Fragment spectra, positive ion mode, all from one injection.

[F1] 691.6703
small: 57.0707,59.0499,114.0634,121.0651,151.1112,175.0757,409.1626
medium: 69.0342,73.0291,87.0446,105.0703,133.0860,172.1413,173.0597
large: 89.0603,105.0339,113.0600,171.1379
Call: Small ions: 121.0651 C8H9O+, 113.0600 C6H9O2+, 105.0703 C8H9+, 89.0603 C4H9O2+, 87.0446 C4H7O2+, 73.0291 C3H5O2+, 69.0342 C4H5O+, 59.0499 C3H7O+, 57.0707 C4H9+. tR 1199 s.

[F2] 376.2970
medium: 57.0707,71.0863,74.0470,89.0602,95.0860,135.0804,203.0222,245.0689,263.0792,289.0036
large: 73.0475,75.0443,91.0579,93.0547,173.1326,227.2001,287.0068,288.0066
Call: Small ions: 173.1326 C13H17+, 95.0860 C7H11+, 93.0547 C3H9O3+, 89.0602 C4H9O2+, 75.0443 C3H7O2+, 71.0863 C5H11+, 57.0707 C4H9+. tR 1199 s.

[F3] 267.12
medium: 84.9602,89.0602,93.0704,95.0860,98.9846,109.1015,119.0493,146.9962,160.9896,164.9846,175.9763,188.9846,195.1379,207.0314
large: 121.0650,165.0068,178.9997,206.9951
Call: Small ions: 109.1015 C8H13+, 95.0860 C7H11+, 93.0704 C7H9+, 89.0602 C4H9O2+. tR 1197 s.

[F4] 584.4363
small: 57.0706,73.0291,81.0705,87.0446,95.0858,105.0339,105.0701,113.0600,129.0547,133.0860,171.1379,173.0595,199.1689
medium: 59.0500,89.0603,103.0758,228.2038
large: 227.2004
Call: Small ions: 113.0600 C6H9O2+, 103.0758 C5H11O2+, 89.0603 C4H9O2+, 73.0291 C3H5O2+, 59.0500 C3H7O+. tR 1198 s.

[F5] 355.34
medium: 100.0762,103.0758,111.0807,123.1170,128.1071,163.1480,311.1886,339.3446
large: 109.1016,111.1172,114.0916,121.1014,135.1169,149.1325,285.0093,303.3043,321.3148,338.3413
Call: Small ions: 149.1325 C11H17+, 135.1169 C10H15+, 128.1071 C7H14NO+, 123.1170 C9H15+, 121.1014 C9H13+, 114.0916 C6H12NO+, 111.1172 C8H15+, 111.0807 C7H11O+, 109.1016 C8H13+, 103.0758 C5H11O2+, 100.0762 C5H10NO+. tR 1199 s.

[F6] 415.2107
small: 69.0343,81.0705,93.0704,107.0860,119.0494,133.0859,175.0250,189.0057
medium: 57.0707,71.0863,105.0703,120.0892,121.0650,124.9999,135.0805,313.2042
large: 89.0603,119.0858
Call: Small ions: 121.0650 C8H9O+, 119.0858 C9H11+, 107.0860 C8H11+, 105.0703 C8H9+, 93.0704 C7H9+, 89.0603 C4H9O2+, 81.0705 C6H9+, 71.0863 C5H11+, 69.0343 C4H5O+. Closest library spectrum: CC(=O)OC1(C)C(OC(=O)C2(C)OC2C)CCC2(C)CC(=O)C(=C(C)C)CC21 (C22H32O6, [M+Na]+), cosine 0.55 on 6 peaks; too weak to name it. tR 1197 s.

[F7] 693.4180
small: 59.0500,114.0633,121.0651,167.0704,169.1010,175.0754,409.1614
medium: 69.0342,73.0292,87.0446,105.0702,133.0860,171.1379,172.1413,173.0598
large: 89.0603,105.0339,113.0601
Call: Small ions: 121.0651 C8H9O+, 113.0601 C6H9O2+, 105.0702 C8H9+, 89.0603 C4H9O2+, 87.0446 C4H7O2+, 73.0292 C3H5O2+, 69.0342 C4H5O+, 59.0500 C3H7O+. tR 1196 s.

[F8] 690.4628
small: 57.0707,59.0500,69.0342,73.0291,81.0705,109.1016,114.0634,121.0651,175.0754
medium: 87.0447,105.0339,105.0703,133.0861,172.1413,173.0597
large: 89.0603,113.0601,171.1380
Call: Small ions: 121.0651 C8H9O+, 113.0601 C6H9O2+, 105.0703 C8H9+, 89.0603 C4H9O2+, 87.0447 C4H7O2+, 73.0291 C3H5O2+, 69.0342 C4H5O+, 59.0500 C3H7O+, 57.0707 C4H9+. tR 1196 s.

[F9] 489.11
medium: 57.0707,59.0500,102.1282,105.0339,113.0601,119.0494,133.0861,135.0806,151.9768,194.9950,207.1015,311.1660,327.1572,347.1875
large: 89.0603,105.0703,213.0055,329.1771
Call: Small ions: 113.0601 C6H9O2+, 105.0703 C8H9+, 102.1282 C6H16N+, 89.0603 C4H9O2+, 59.0500 C3H7O+, 57.0707 C4H9+. tR 1196 s.

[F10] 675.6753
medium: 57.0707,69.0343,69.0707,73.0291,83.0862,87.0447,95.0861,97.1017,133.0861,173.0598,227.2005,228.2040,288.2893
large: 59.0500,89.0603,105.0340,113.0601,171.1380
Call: Small ions: 133.0861 C6H13O3+, 113.0601 C6H9O2+, 97.1017 C7H13+, 95.0861 C7H11+, 89.0603 C4H9O2+, 87.0447 C4H7O2+, 83.0862 C6H11+, 73.0291 C3H5O2+, 69.0707 C5H9+, 69.0343 C4H5O+, 59.0500 C3H7O+, 57.0707 C4H9+. tR 1197 s.

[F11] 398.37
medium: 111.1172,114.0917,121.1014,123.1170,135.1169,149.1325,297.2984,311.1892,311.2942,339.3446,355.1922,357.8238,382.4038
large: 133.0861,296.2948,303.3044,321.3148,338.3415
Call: Small ions: 149.1325 C11H17+, 135.1169 C10H15+, 133.0861 C6H13O3+, 123.1170 C9H15+, 121.1014 C9H13+, 114.0917 C6H12NO+, 111.1172 C8H15+. tR 1197 s.

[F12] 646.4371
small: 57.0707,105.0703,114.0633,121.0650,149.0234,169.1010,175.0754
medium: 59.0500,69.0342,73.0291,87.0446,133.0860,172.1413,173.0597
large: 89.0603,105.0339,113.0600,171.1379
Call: Small ions: 121.0650 C8H9O+, 113.0600 C6H9O2+, 105.0703 C8H9+, 89.0603 C4H9O2+, 87.0446 C4H7O2+, 73.0291 C3H5O2+, 69.0342 C4H5O+, 59.0500 C3H7O+, 57.0707 C4H9+. tR 1198 s.

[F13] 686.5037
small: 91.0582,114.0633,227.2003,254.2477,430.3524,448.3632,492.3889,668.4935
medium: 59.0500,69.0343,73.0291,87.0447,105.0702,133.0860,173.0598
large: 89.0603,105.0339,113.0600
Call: Small ions: 113.0600 C6H9O2+, 105.0702 C8H9+, 89.0603 C4H9O2+, 87.0447 C4H7O2+, 73.0291 C3H5O2+, 69.0343 C4H5O+, 59.0500 C3H7O+. tR 1198 s.

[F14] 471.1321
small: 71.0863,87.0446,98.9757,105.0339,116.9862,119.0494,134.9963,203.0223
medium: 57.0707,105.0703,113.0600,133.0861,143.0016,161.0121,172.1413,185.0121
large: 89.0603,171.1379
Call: Small ions: 113.0600 C6H9O2+, 105.0703 C8H9+, 89.0603 C4H9O2+, 87.0446 C4H7O2+, 71.0863 C5H11+, 57.0707 C4H9+. tR 1199 s.

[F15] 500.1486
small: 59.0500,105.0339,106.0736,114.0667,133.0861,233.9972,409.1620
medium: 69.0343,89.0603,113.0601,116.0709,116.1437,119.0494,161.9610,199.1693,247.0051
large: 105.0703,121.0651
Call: Small ions: 133.0861 C6H13O3+, 121.0651 C8H9O+, 116.1437 C7H18N+, 116.0709 C5H10NO2+, 114.0667 C4H8N3O+, 113.0601 C6H9O2+, 105.0703 C8H9+, 89.0603 C4H9O2+, 69.0343 C4H5O+, 59.0500 C3H7O+. tR 1197 s.

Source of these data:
Sample origin: Theonella swinhoei
Instrument: Q Exactive
Preparation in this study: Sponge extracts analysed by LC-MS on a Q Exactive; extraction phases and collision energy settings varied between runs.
Title: Theonella swinhoei (white chemotype)
MassIVE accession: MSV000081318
